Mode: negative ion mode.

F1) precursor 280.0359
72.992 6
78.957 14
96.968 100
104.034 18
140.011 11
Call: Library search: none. Ranked ion formulas (unconfirmed): C13H11ClNO4- 0.14. By mass alone: 72.992 C2HO3-. It comes off at 1.3 min. Energy setting: 30.

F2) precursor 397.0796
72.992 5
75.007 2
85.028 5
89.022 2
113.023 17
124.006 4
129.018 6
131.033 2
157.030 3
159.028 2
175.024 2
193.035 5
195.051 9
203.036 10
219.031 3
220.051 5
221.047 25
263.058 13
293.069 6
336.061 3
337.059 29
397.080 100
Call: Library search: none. Ranked ion formulas (unconfirmed): C15H17N4O7S- 0.38. Mass differences fit C2H4O2 to 337.059, C6H8O6 to 221.047. By mass alone: 113.023 C5H5O3-, 89.022 C3H5O3-, 75.007 C2H3O3-, 72.992 C2HO3-. It comes off at 1.3 min. Energy setting: 30.

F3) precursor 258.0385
78.958 34 O3P- loss of C6H13NO5
96.968 23 H2O4P- loss of C6H11NO4
171.005 100 C3H8O6P- loss of C3H5NO2
Call: [M-H]- of C6H14NO8P; best candidate, uncertain: glycero-3-phosphoserine, NC(COP(=O)(O)OCC(O)CO)C(=O)O. (p = 0.63). It comes off at 1.3 min. Energy setting: 30.
Possible structures for C6H14NO8P [M-H]- (probability): glycero-3-phosphoserine, NC(COP(=O)(O)OCC(O)CO)C(=O)O, p=0.63; NC(COP(=O)(O)OC(CO)CO)C(=O)O, p=0.05; not listed, p=0.32

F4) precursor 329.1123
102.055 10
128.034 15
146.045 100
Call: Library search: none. Formula: undetermined. By mass alone: 128.034 C5H6NO3-, 102.055 C4H8NO2-. It comes off at 1.3 min. Energy setting: 30.

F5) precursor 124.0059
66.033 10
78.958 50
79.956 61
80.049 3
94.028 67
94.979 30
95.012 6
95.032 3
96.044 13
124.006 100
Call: Ion formula C2H6NO3S-; adduct and structure open. Possibly formed in the source. It comes off at 1.3 min. Energy setting: 30.

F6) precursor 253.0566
59.012 10 C2H3O2- loss of C6H10O7
71.012 11 C3H3O2- loss of C5H10O7
72.992 31 C2HO3- loss of C6H12O6
73.028 7 C3H5O2- loss of C5H8O7
89.023 21 C3H5O3- loss of C5H8O6
97.028 8 C5H5O2- loss of C3H8O7
99.007 5 C4H3O3- loss of C4H10O6
101.023 44 C4H5O3- loss of C4H8O6
103.002 9 C3H3O4- loss of C5H10O5
113.023 11 C5H5O3- loss of C3H8O6
124.006 100
125.023 11 C6H5O3- loss of C2H8O6
133.013 22 C4H5O5- loss of C4H8O4
143.034 20 C6H7O4- loss of C2H6O5
163.024 48 C5H7O6- loss of C3H6O3
191.049 12
192.033 5
193.035 6 C6H9O7- loss of C2H4O2
235.039 21
236.023 6
Call: Ion formula C8H13O9-; adduct and structure open. This ion alone may not settle the call. (p = 0.92). It comes off at 1.3 min. Energy setting: 30.

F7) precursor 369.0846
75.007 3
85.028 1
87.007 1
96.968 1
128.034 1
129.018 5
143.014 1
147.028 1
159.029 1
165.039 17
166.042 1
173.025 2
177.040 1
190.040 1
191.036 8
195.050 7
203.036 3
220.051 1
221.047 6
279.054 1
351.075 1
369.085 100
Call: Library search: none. Ranked ion formulas (unconfirmed): C16H18ClN2O6- 0.21. By mass alone: 87.007 C3H3O3-, 75.007 C2H3O3-. It comes off at 1.3 min. Energy setting: 30.

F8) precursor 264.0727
59.012 23 C2H3O2-
72.992 40 C2HO3- loss of C7H13NO5
85.028 5 C4H5O2- loss of C5H9NO6
88.039 100 C3H6NO2- loss of C6H8O6
101.023 5 C4H5O3- loss of C5H9NO5
103.002 20 C3H3O4- loss of C6H11NO4
113.023 19 C5H5O3- loss of C4H9NO5
130.050 15 C5H8NO3- loss of C4H6O5
132.029 48 C4H6NO4- loss of C5H8O4
135.011 9
140.071 6 C7H10NO2- loss of C2H4O6
165.039 7 C5H9O6- loss of C4H5NO2
172.061 7 C7H10NO4- loss of C2H4O4
184.061 10 C8H10NO4- loss of CH4O4
Call: Tentative composition C9H14NO8-. This ion alone may not settle the call. (p = 0.87). It comes off at 1.4 min. Energy setting: 30.

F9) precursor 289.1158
57.033 17
87.007 21 C3H3O3-
96.968 11
113.034 10 C4H5N2O2- loss of C6H12N2O4
115.002 18 C4H3O4- loss of C6H14N4O2
115.020 14
128.034 100 C5H6NO3- loss of C5H11N3O3
129.018 16 C5H5O4- loss of C5H12N4O2
131.082 24 C5H11N2O2- loss of C5H6N2O4
132.029 48 C4H6NO4- loss of C6H11N3O2
156.077 17 C6H10N3O2- loss of C4H7NO4
157.030 12
167.045 11 C7H7N2O3- loss of C3H10N2O3
173.103 29 C6H13N4O2- loss of C4H4O4
200.056 46
200.074 18
210.089 14
211.036 17
211.072 22 C9H11N2O4- loss of CH6N2O2
227.114 17 C9H15N4O3- loss of CH2O3
234.922 11
271.106 16
Call: [M-H]- of C10H18N4O6; best candidate, uncertain: Argininosuccinic acid, N=C(NCCCC(N)C(=O)O)NC(CC(=O)O)C(=O)O. Class: Carboxylic acids and derivatives. (p = 0.56). It comes off at 1.4 min. Energy setting: 30.
Possible structures for C10H18N4O6 [M-H]- (probability): Argininosuccinic acid, N=C(NCCCC(N)C(=O)O)NC(CC(=O)O)C(=O)O, p=0.69; NC(N)=NCCCC(NC(CC(=O)O)C(=O)O)C(=O)O, p=0.09; not listed, p=0.22

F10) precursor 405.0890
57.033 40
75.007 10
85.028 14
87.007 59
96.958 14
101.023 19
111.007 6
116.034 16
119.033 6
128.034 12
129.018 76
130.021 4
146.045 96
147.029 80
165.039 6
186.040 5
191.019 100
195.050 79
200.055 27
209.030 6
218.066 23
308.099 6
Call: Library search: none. Formula: undetermined. By mass alone: 116.034 C4H6NO3-, 87.007 C3H3O3-, 75.007 C2H3O3-, 57.033 C3H5O-. It comes off at 1.4 min. Energy setting: 30.

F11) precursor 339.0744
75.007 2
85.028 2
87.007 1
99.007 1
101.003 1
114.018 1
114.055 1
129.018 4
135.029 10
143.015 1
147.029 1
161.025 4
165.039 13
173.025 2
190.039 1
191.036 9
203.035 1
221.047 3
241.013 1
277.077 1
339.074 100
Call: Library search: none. Ranked ion formulas (unconfirmed): C13H15N4O5S- 0.14. By mass alone: 87.007 C3H3O3-, 75.007 C2H3O3-. It comes off at 1.4 min. Energy setting: 30.

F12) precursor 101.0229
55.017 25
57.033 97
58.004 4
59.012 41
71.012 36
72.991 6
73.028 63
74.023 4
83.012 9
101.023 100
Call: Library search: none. Formula: undetermined. Mass differences fit CO to 73.028, CH2O to 71.012, C2H2O to 59.012, CO2 to 57.033. By mass alone: 73.028 C3H5O2-, 72.991 C2HO3-, 71.012 C3H3O2-, 59.012 C2H3O2-, 57.033 C3H5O-, 55.017 C3H3O-. It comes off at 1.4 min. Energy setting: 30.

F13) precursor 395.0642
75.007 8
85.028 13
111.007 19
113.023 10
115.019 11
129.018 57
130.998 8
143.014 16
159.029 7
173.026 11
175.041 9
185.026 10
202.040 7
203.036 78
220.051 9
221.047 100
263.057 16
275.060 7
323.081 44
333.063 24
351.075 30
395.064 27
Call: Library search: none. Ranked ion formulas (unconfirmed): C15H15N4O7S- 0.15. By mass alone: 113.023 C5H5O3-, 111.007 C5H3O3-, 75.007 C2H3O3-. It comes off at 1.4 min. Energy setting: 30.

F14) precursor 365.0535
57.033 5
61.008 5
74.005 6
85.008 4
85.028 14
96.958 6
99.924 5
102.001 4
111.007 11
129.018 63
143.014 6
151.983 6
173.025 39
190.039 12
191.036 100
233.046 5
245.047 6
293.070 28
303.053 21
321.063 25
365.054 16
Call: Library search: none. Ranked ion formulas (unconfirmed): C14H13N4O6S- 0.10. Mass differences fit CO2 to 321.063. By mass alone: 57.033 C3H5O-. It comes off at 1.4 min. Energy setting: 30.

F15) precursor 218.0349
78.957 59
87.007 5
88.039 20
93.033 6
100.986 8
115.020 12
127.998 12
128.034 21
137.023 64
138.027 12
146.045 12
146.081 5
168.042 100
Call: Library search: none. Ranked ion formulas (unconfirmed): C5H14ClNO4P- 0.09. It comes off at 1.4 min. Energy setting: 30.

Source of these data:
Sample origin: Mus musculus
Acquired on: Thermo Q Exactive Orbitrap
Study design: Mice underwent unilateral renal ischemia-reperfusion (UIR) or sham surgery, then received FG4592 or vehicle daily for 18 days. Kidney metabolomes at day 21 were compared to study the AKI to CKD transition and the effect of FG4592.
Material: kidney
Time: day 21 after surgery
Method: negative mode
Treatment: unilateral ischemia-reperfusion (UIR)
Strain: C57BL/6
Study: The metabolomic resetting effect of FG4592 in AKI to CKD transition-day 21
